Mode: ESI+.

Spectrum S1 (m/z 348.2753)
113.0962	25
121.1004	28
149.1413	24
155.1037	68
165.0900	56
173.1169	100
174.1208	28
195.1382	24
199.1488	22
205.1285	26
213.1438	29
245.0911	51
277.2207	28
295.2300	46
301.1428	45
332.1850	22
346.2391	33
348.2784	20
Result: Ion formula probably C18H38NO5+. Some main peaks are unassigned, so the spectrum may be mixed. Retention 4.9 min.

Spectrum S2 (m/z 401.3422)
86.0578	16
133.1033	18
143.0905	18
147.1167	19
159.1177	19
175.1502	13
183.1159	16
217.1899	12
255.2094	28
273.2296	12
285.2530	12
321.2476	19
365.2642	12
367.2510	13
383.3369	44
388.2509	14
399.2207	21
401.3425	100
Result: Ion formula probably C27H45O2+. Some main peaks are unassigned, so the spectrum may be mixed. Retention 6.4 min.

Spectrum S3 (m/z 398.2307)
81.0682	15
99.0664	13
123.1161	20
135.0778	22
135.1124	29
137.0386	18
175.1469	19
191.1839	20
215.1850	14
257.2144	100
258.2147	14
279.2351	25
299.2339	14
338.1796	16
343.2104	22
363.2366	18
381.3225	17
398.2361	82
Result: Low-mass fragments fit 135.1124 C5H15N2O2+, 123.1161 C9H15+. Retention 5.8 min.

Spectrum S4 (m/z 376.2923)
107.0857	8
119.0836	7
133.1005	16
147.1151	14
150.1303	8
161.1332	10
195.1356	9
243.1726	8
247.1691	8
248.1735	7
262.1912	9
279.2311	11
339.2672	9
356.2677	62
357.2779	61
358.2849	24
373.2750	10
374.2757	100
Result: Ion formula probably C24H39O3+. The selected precursor is its M+1 isotope peak. Retention 5.6 min.

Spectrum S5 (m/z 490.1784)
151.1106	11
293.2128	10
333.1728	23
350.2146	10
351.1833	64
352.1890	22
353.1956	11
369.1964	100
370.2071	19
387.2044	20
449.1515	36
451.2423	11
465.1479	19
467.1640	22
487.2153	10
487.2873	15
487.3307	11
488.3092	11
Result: Ranked ion formulas (unconfirmed): C25H27F3N3O2S+ 0.60. The first would be C25H26F3N3O2S as [M+H]+. If C25H27F3N3O2S+: peaks explained: 449.1515 C23H24F3N2O2S+, 369.1964 C22H26FN2O2+, 151.1106 C10H15O+. Retention 4.4 min.

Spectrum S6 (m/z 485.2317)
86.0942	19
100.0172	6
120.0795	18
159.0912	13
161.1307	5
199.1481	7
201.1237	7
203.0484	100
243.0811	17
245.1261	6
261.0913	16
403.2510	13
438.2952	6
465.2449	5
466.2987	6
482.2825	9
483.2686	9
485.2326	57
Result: Low-mass fragments fit 159.0912 C10H11N2+. Retention 3.8 min.

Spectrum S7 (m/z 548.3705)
86.0946	5
93.0711	2
104.1048	16
124.9973	5
131.0868	3
184.0744	72	C12H10NO+
185.0772	3
196.1010	3
199.0528	2
207.9994	3	C5H7NO6P+
460.2246	2
471.2771	2
475.2192	2
507.2486	2
530.3617	2
531.3703	5
545.3443	12
548.3729	100	precursor
Result: Tentatively the lipid LPC 20:2 (C28H54NO7P, [M+H]+). Estimated probability 0.58. Retention 8.1 min.

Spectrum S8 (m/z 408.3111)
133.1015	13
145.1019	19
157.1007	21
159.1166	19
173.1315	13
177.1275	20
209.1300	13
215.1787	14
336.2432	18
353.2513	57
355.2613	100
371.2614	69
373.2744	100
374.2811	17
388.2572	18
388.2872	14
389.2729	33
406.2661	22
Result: Ion C24H42NO4+, likely [M+NH4]+ of C24H38O4; structure open. Retention 4.7 min.

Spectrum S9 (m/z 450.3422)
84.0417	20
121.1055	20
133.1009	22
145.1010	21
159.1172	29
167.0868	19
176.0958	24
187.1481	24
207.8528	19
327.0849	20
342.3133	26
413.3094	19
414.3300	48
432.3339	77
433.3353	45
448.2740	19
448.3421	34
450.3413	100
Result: Low-mass fragments fit 159.1172 C12H15+, 145.1010 C11H13+, 133.1009 C10H13+. Retention 6.6 min.

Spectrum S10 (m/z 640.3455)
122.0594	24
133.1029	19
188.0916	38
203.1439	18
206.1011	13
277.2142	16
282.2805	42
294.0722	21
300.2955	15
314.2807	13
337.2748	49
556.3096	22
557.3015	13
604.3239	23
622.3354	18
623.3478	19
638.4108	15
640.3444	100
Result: Ion formula probably C29H55NO12P+. This scan alone may not settle the call. Retention 7.0 min.

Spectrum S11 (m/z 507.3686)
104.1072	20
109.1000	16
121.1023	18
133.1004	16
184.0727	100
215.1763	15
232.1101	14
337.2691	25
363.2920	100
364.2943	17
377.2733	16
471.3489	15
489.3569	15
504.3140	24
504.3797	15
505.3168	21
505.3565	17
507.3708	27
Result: Mass differences fit H2O to 489.3569. Low-mass fragments fit 133.1004 C10H13+, 109.1000 C8H13+, 104.1072 C5H14NO+. Often a marker: 104.1072 (choline); isomers are possible. Retention 7.5 min.

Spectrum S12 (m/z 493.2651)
86.0952	64
120.0797	100	C8H10N+
129.1036	31
136.0778	19
137.0768	21
145.0633	19	C8H7N3+•
159.0906	38	C10H11N2+
201.1018	23	C12H13N2O+
207.1171	21	C16H15+
229.1046	22
229.1562	38	C14H22NaO+
263.1373	22
284.1376	18
361.1879	22
490.2830	18
490.3276	21
491.2437	56
493.2668	41	precursor
Result: Ion C22H38N4NaO7+, likely [M+Na]+ of C22H38N4O7; structure open. Another ion of the same compound would help confirm this. Estimated probability 0.81. Retention 3.4 min.

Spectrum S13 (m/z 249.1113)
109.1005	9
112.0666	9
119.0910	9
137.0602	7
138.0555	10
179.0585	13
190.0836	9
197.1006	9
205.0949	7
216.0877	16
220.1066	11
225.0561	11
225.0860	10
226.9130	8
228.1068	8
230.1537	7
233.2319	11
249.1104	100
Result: Low-mass fragments fit 137.0602 C8H9O2+, 109.1005 C8H13+. Retention 4.1 min.

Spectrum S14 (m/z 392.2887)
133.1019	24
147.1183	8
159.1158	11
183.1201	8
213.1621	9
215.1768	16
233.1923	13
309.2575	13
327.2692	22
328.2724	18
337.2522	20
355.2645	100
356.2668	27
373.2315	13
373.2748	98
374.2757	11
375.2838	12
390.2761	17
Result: Ion formula probably C24H39O4+. The selected precursor is its M+1 isotope peak. Retention 5.9 min.

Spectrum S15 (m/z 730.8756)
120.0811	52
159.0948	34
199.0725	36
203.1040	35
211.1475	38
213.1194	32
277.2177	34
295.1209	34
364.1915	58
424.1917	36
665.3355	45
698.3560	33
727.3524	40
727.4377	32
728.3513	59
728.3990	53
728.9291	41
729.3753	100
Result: Low-mass fragments fit 120.0811 C8H10N+. Often a marker: 120.0811 (phenylalanine immonium); isomers are possible. Retention 3.6 min.

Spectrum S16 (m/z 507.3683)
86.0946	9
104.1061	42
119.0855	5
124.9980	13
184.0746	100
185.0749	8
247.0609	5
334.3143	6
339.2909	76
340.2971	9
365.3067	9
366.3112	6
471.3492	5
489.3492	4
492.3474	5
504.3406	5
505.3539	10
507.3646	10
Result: Ion formula probably C26H53NO6P+. The selected precursor is its M+1 isotope peak. Estimated probability 0.66. Retention 8.1 min.

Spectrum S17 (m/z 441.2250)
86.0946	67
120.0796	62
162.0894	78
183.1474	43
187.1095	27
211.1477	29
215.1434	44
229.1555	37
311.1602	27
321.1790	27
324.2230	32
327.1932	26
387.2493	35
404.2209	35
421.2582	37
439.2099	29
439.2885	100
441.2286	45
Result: Low-mass fragments fit 120.0796 C8H10N+. Often a marker: 120.0796 (phenylalanine immonium); isomers are possible. Retention 3.5 min.

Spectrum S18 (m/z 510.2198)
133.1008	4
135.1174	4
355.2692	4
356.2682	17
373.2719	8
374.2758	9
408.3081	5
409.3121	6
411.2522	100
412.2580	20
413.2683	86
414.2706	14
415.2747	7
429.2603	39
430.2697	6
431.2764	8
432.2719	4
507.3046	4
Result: Ion formula probably C24H38NaO8S+. The selected precursor is its M+1 isotope peak. Retention 4.6 min.

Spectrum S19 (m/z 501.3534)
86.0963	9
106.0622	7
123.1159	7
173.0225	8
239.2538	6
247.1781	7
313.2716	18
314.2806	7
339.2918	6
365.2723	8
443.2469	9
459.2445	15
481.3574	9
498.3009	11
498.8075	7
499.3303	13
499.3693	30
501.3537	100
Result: Low-mass fragments fit 123.1159 C9H15+, 86.0963 C5H12N+. Often a marker: 86.0963 (leucine or isoleucine immonium); isomers are possible. Retention 7.9 min.

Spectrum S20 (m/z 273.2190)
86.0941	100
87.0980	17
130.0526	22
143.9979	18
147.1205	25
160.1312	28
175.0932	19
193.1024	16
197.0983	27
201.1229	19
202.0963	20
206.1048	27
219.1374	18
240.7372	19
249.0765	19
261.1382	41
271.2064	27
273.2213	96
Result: No confident match or formula. Retention 3.7 min.

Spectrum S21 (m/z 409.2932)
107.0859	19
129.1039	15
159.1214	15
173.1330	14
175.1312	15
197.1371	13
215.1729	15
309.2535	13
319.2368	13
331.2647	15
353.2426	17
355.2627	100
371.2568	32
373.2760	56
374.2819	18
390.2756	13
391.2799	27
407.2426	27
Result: Mass differences fit H2O to 391.2799. Low-mass fragments fit 173.1330 C13H17+, 107.0859 C8H11+. Retention 5.8 min.

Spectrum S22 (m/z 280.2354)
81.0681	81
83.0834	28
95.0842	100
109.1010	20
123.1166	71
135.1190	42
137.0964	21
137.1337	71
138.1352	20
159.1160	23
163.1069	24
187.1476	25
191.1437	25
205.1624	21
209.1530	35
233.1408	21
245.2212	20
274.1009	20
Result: Ion formula probably C18H31O2+. The selected precursor is its M+1 isotope peak. Retention 5.8 min.

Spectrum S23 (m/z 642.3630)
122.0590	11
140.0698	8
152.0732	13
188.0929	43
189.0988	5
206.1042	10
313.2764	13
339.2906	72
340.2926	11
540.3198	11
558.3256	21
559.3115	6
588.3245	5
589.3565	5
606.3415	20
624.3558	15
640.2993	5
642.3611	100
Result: Mass differences fit 2 H2O to 606.3415. Retention 7.5 min.

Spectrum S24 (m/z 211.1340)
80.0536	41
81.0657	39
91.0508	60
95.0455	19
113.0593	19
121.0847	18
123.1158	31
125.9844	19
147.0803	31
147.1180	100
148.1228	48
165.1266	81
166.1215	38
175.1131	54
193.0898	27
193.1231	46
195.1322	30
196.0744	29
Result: Ion formula probably C12H19O3+. Retention 3.4 min.

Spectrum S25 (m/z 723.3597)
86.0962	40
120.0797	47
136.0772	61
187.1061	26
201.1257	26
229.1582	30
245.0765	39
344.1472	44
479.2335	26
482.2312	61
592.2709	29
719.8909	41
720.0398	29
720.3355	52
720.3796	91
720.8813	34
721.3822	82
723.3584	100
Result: Low-mass fragments fit 120.0797 C8H10N+, 86.0962 C5H12N+. Often a marker: 120.0797 (phenylalanine immonium), 86.0962 (leucine or isoleucine immonium); isomers are possible. Retention 3.6 min.

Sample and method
Organism: Mus musculus
Acquired on: maXis
Preparation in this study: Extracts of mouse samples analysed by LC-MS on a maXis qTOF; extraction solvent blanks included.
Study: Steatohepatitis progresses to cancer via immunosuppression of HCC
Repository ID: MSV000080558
